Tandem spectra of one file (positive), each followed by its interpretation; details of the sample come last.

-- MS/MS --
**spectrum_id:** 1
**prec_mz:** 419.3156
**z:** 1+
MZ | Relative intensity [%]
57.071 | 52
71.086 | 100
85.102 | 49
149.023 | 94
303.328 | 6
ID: C26H43O4+; most likely C26H42O4 as [M+H]+. No structure assigned. Class: Benzene and substituted derivatives. tR 4.9 min.
Structure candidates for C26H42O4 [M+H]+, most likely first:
0.30 Diisononyl phthalate, CC(C)CCCCCCOC(=O)c1ccccc1C(=O)OCCCCCCC(C)C
0.05 Bis(3,5,5-trimethylhexyl) phthalate, CC(CCOC(=O)c1ccccc1C(=O)OCCC(C)CC(C)(C)C)CC(C)(C)C
0.03 bis(2,4-dimethylheptyl) benzene-1,2-dicarboxylate, CCCC(C)CC(C)COC(=O)c1ccccc1C(=O)OCC(C)CC(C)CCC
0.62 something else
Peaks:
57.071 = C4H9+
71.086 = C5H11+
85.102 = C6H13+
149.023 = C8H5O3+

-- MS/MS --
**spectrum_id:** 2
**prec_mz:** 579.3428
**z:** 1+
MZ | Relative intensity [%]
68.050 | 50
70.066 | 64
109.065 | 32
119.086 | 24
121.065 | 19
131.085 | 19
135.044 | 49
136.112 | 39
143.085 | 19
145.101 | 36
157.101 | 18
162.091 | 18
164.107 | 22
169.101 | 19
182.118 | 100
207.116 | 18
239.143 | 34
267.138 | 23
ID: Ion formula probably C34H47N2O6+. tR 4.9 min.
Peaks:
68.050 = C4H6N+
70.066 = C4H8N+
109.065 = C7H9O+
119.086 = C9H11+
121.065 = C8H9O+
131.085 = C10H11+
135.044 = C8H7O2+
136.112 = C9H14N+
143.085 = C11H11+
145.101 = C11H13+
157.101 = C12H13+
162.091 = C10H12NO+
164.107 = C10H14NO+
169.101 = C13H13+
182.118 = C10H16NO2+
239.143 = C17H19O+
267.138 = C18H19O2+

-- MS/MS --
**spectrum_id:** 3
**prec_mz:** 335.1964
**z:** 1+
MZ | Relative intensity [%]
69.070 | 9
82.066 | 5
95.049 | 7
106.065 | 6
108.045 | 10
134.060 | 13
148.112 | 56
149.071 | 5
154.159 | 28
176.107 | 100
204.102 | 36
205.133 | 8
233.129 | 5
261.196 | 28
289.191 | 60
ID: C18H27N2O4+; most likely C18H26N2O4 as [M+H]+. No structure assigned. Class: Carboxylic acids and derivatives. tR 4.9 min.
Peaks:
69.070 = C5H9+
82.066 = C5H8N+
95.049 = C6H7O+
106.065 = C7H8N+
108.045 = C6H6NO+
134.060 = C8H8NO+
148.112 = C10H14N+ loss of C8H13NO4
149.071 = C8H9N2O+ loss of C10H18O3
154.159 = C10H20N+ loss of C8H7NO4
176.107 = C11H14NO+ loss of C7H13NO3
204.102 = C12H14NO2+ loss of C6H13NO2
233.129 = C13H17N2O2+ loss of C5H10O2
261.196 = C16H25N2O+ loss of C2H2O3
289.191 = C17H25N2O2+ loss of CH2O2

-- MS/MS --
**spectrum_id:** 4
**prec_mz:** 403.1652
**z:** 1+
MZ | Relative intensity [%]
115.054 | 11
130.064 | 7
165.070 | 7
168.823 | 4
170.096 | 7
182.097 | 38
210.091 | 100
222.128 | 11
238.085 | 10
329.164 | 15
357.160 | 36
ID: C24H23N2O4+; most likely C24H22N2O4 as [M+H]+. No structure assigned. tR 4.9 min.
Peaks:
115.054 = C9H7+
130.064 = C9H8N+
165.070 = C13H9+
182.097 = C13H12N+
210.091 = C14H12NO+ loss of C10H11NO3
222.128 = C16H16N+ loss of C8H7NO4
357.160 = C23H21N2O2+ loss of CH2O2

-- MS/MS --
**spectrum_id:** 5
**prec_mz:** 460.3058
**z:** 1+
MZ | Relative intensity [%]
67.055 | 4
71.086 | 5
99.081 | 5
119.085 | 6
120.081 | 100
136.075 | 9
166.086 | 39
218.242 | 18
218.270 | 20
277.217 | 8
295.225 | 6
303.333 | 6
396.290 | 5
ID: C27H42NO5+; most likely C27H41NO5 as [M+H]+. No structure assigned. Class: Carboxylic acids and derivatives. tR 4.9 min.
Peaks:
67.055 = C5H7+
71.086 = C5H11+
99.081 = C6H11O+
119.085 = C9H11+
120.081 = C8H10N+
136.075 = C8H10NO+
166.086 = C9H12NO2+
277.217 = C18H29O2+ loss of C9H13NO3
396.290 = C26H38NO2+ loss of CH2O2 + H2O

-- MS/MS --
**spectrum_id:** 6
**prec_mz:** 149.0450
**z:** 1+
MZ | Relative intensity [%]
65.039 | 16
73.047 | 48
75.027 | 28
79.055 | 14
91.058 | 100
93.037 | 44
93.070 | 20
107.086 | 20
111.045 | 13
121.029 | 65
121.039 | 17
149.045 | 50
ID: Fragments with one fitting formula: 111.045 C6H7O2+, 79.055 C6H7+. tR 5.0 min.

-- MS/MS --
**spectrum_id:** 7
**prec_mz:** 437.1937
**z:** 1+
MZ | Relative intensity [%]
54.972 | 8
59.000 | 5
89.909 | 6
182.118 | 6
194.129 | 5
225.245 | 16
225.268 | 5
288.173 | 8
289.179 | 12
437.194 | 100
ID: The ion is C24H30NaO6+. This scan alone may not settle the call. tR 5.0 min.

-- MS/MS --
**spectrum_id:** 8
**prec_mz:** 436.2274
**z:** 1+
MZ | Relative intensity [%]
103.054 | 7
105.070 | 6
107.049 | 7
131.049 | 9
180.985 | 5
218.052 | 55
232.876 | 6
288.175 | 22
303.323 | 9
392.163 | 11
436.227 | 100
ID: Fragments with one fitting formula: 107.049 C7H7O+, 105.070 C8H9+, 103.054 C8H7+. tR 5.0 min.

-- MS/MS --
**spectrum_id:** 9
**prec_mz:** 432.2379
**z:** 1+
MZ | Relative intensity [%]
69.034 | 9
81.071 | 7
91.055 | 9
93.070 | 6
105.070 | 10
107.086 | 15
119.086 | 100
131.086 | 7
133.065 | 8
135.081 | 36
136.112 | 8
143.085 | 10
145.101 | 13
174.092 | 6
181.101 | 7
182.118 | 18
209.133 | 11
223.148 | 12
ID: C24H34NO6+; most likely C24H33NO6 as [M+H]+. No structure assigned. tR 5.1 min.
Peaks:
69.034 = C4H5O+
81.071 = C6H9+
91.055 = C7H7+
93.070 = C7H9+
105.070 = C8H9+
107.086 = C8H11+
119.086 = C9H11+
131.086 = C10H11+
133.065 = C9H9O+
135.081 = C9H11O+
136.112 = C9H14N+
143.085 = C11H11+
145.101 = C11H13+
174.092 = C11H12NO+
181.101 = C14H13+
182.118 = C10H16NO2+
209.133 = C16H17+
223.148 = C17H19+

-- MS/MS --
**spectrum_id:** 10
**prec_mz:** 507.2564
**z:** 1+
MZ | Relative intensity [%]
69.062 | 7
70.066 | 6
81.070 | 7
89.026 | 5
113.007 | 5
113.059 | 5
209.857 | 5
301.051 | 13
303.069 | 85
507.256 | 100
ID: Fragments with one fitting formula: 81.070 C6H9+, 70.066 C4H8N+. tR 5.2 min.

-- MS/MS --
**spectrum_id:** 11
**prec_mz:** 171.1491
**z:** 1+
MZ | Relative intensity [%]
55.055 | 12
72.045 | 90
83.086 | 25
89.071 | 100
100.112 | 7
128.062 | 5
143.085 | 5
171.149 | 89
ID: C9H19N2O+; most likely C9H18N2O as [M+H]+. No structure assigned. tR 5.2 min.
Structure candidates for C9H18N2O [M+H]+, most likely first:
0.28 3-Cyclohexyl-1,1-dimethylurea, CN(C)C(=O)NC1CCCCC1
0.72 something else
Peaks:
55.055 = C4H7+ loss of C5H12N2O
72.045 = C3H6NO+ loss of C6H13N
83.086 = C6H11+ loss of C3H8N2O
89.071 = C3H9N2O+ loss of C6H10
100.112 = C6H14N+ loss of C3H5NO
171.149 = precursor

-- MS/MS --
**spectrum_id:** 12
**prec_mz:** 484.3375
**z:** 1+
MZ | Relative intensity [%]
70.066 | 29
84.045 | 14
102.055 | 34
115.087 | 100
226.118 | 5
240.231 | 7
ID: C25H46N3O6+; most likely C25H45N3O6 as [M+H]+. No structure assigned. tR 5.2 min.
Peaks:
70.066 = C4H8N+
84.045 = C4H6NO+
102.055 = C4H8NO2+
115.087 = C5H11N2O+
226.118 = C10H16N3O3+

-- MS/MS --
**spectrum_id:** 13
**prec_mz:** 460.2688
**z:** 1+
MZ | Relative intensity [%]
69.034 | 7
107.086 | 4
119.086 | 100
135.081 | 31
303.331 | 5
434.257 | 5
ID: The ion is C26H38NO6+. This scan alone may not settle the call. tR 5.3 min.
Peaks:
69.034 = C4H5O+
107.086 = C8H11+
119.086 = C9H11+
135.081 = C9H11O+

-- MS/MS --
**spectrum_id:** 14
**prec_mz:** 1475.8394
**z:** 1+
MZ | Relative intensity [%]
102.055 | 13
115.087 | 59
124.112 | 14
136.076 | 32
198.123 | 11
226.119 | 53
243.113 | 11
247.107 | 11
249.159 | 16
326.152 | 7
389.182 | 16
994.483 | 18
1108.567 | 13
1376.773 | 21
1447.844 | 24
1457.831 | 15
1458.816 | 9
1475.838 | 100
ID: C74H115N12O19+; most likely C74H114N12O19 as [M+H]+. No structure assigned. Class: Peptidomimetics. tR 5.3 min.
Structure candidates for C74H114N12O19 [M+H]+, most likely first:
0.19 SNA-60-367-17, CCC(C)C1N=C(O)C(Cc2ccc(O)cc2)N=C(O)C(CCC(N)=O)N=C(O)C2CCCN2C(=O)C(C(C)C)N=C(O)C(CCC(=O)O)N=C(O)C(C(C)O)N=C(O)C(NC(=O)C(CCCN)NC(=O)C(CCC(=O)O)NC(=O)CCCCCCCCCCCCC(C)C)Cc2ccc(cc2)OC1=O
0.16 SNA-60-367-18, CCCCCCCCCCCCCCCC(=O)NC(CCC(=O)O)C(=O)NC(CCCN)C(=O)NC1Cc2ccc(cc2)OC(=O)C(C(C)CC)N=C(O)C(Cc2ccc(O)cc2)N=C(O)C(CCC(N)=O)N=C(O)C2CCCN2C(=O)C(C(C)C)N=C(O)C(CCC(=O)O)N=C(O)C(C(C)O)N=C1O
0.65 something else
Peaks:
102.055 = C4H8NO2+
115.087 = C5H11N2O+
124.112 = C8H14N+
136.076 = C8H10NO+
198.123 = C9H16N3O2+
226.119 = C10H16N3O3+
243.113 = C14H15N2O2+
247.107 = C13H15N2O3+
249.159 = C12H19N5O+•
326.152 = C20H22O4+•
1376.773 = C69H106N11O18+ loss of C5H9NO
1447.844 = C73H115N12O18+ loss of CO
1457.831 = C74H113N12O18+ loss of H2O
1458.816 = C74H112N11O19+ loss of NH3
1475.838 = precursor

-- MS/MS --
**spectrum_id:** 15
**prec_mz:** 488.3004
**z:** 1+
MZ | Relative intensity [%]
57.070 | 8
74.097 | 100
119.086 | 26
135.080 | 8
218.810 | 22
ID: Ion formula probably C28H42NO6+. This scan alone may not settle the call. tR 5.4 min.
Peaks:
57.070 = C4H9+
74.097 = C4H12N+
119.086 = C9H11+
135.080 = C9H11O+

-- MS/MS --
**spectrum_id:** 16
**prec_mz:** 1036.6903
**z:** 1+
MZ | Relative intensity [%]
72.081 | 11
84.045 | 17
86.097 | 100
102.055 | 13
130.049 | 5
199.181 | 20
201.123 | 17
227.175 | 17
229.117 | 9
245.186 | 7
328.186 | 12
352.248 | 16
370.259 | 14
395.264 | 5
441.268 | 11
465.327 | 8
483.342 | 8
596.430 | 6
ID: C53H94N7O13+; most likely C53H93N7O13 as [M+H]+. No structure assigned. Class: Peptidomimetics. tR 5.4 min.
Structure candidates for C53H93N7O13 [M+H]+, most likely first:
0.30 Surfactin C, CC(C)CCCCCCCCCC1CC(O)=NC(CCC(=O)O)C(O)=NC(CC(C)C)C(O)=NC(CC(C)C)C(O)=NC(C(C)C)C(O)=NC(CC(=O)O)C(O)=NC(CC(C)C)C(O)=NC(CC(C)C)C(=O)O1
0.15 CCCCCCCCCCCCC1CC(=O)NC(CCC(=O)O)C(=O)NC(CC(C)C)C(=O)NC(CC(C)C)C(=O)NC(C(C)C)C(=O)NC(CC(=O)O)C(=O)NC(CC(C)C)C(=O)NC(CC(C)C)C(=O)O1
0.07 CC(C)CCCCCCCCCCC1OC(=O)C(CC(C)C)NC(=O)C(CC(C)C)NC(=O)C(CC(=O)O)NC(=O)C(C(C)C)NC(=O)C(CC(C)C)NC(=O)C(CC(C)C)NC(=O)C(CCC(=O)O)NC1=O
0.06 CCC(C)CCCCCCCCC1CC(O)=NC(CCC(=O)O)C(O)=NC(CC(C)C)C(O)=NC(CC(C)C)C(O)=NC(C(C)C)C(O)=NC(CC(=O)O)C(O)=NC(CC(C)C)C(O)=NC(CC(C)C)C(=O)O1
0.05 CCC(C)CCCCCCCCC1CC(=O)NC(CCC(=O)O)C(=O)NC(CC(C)C)C(=O)NC(CC(C)C)C(=O)NC(C(C)C)C(=O)NC(CC(=O)O)C(=O)NC(CC(C)C)C(=O)NC(C(C)CC)C(=O)O1
0.37 something else
Peaks:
72.081 = C4H10N+
84.045 = C4H6NO+
86.097 = C5H12N+
102.055 = C4H8NO2+
130.049 = C5H8NO3+
199.181 = C11H23N2O+
201.123 = C9H17N2O3+
227.175 = C12H23N2O2+
245.186 = C12H25N2O3+
352.248 = C20H34NO4+
370.259 = C20H36NO5+
395.264 = C19H39O8+
441.268 = C16H37N6O8+
465.327 = C33H41N2+

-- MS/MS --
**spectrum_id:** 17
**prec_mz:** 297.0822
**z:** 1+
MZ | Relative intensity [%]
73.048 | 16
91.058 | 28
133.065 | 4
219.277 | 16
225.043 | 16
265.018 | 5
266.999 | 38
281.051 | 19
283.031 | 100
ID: Likely iron adduct ion: FeC10H25O4S+. tR 5.4 min.

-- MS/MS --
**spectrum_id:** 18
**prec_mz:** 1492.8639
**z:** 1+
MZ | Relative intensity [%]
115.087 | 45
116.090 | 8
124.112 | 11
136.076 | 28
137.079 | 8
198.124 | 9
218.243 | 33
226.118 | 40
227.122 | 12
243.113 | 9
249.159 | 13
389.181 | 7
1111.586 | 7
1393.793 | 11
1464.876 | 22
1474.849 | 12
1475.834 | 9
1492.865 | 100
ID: Ion formula probably C74H118N13O19+. Another ion of the same compound would help confirm this. tR 5.4 min.
Peaks:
115.087 = C5H11N2O+
124.112 = C8H14N+
136.076 = C8H10NO+
198.124 = C9H16N3O2+
226.118 = C10H16N3O3+
243.113 = C14H15N2O2+
249.159 = C12H19N5O+•
389.181 = C18H29O9+
1464.876 = C73H118N13O18+ loss of CO
1492.865 = precursor

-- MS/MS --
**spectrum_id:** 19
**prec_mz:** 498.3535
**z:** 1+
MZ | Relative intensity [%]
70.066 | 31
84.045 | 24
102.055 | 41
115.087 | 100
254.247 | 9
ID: Ion formula probably C26H48N3O6+. tR 5.5 min.
Peaks:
70.066 = C4H8N+
84.045 = C4H6NO+
102.055 = C4H8NO2+
115.087 = C5H11N2O+

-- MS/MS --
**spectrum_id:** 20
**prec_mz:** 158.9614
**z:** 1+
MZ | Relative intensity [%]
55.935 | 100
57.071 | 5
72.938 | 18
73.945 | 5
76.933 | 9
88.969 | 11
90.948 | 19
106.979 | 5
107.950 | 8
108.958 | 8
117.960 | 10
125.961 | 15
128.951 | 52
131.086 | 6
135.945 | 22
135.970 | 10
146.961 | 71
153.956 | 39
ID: Likely inorganic or metal-containing ion. tR 5.5 min.

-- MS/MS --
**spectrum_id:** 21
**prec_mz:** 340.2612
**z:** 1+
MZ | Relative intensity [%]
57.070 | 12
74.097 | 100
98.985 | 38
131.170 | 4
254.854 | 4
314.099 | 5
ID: Fragments with one fitting formula: 74.097 C4H12N+, 57.070 C4H9+. Candidate ion formulas, none certain: C21H35NNaO+, score 0.09. tR 5.6 min.

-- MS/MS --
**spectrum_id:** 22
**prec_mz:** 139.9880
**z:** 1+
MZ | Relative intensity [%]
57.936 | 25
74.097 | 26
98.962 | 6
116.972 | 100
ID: Likely inorganic or metal-containing ion. This scan alone may not settle the call. tR 5.6 min.

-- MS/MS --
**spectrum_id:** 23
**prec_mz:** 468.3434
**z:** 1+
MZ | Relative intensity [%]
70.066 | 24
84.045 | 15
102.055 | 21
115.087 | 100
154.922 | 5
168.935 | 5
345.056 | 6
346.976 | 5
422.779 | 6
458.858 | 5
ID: Candidate ion formulas, none certain: C25H46N3O5+, score 0.68. If right, neutral C25H45N3O5, [M+H]+. If C25H46N3O5+: assigned ions: 115.087 C5H11N2O+, 102.055 C4H8NO2+, 84.045 C4H6NO+, 70.066 C4H8N+. tR 5.6 min.

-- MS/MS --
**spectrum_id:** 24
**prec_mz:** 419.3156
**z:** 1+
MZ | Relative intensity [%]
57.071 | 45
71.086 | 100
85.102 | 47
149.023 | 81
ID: C26H43O4+; most likely C26H42O4 as [M+H]+. No structure assigned. tR 5.6 min.
Structure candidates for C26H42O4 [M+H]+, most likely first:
0.30 Diisononyl phthalate, CC(C)CCCCCCOC(=O)c1ccccc1C(=O)OCCCCCCC(C)C
0.05 Bis(3,5,5-trimethylhexyl) phthalate, CC(CCOC(=O)c1ccccc1C(=O)OCCC(C)CC(C)(C)C)CC(C)(C)C
0.03 bis(2,4-dimethylheptyl) benzene-1,2-dicarboxylate, CCCC(C)CC(C)COC(=O)c1ccccc1C(=O)OCC(C)CC(C)CCC
0.62 something else
Peaks:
57.071 = C4H9+
71.086 = C5H11+
85.102 = C6H13+
149.023 = C8H5O3+

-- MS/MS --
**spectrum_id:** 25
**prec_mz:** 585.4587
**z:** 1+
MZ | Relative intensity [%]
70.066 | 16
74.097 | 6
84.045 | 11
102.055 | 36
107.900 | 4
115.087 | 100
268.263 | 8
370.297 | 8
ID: Fragments with one fitting formula: 115.087 C5H11N2O+, 102.055 C4H8NO2+, 84.045 C4H6NO+, 74.097 C4H12N+, 70.066 C4H8N+. Possible markers: 70.066 (proline immonium). Candidate ion formulas, none certain: C31H61N4O6+, score 0.35. tR 5.6 min.

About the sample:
The study covers: Botrytis cinerea, Bacillus subtilis
Mass spectrometer: Q Exactive HF
Method: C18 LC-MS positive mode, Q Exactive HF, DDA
Title: Botrytis-Bacillus - Interaction
